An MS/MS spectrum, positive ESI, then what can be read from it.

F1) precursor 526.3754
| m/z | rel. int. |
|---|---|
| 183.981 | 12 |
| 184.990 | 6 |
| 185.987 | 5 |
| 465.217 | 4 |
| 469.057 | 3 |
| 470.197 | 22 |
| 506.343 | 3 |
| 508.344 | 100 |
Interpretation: Best ion formula, uncertain: C26H55NO7P+. The selected precursor is its M+2 isotope peak. Observed at 22.9 min.

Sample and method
Source: Mus musculus
Acquired on: LTQ Orbitrap Velos
Material: brain cortex
Treatment: West Nile virus E218A mutant
Strain: C57BL/6J
Time: 1 days
Extract: MPLEx chloroform/methanol, lipid phase
Method: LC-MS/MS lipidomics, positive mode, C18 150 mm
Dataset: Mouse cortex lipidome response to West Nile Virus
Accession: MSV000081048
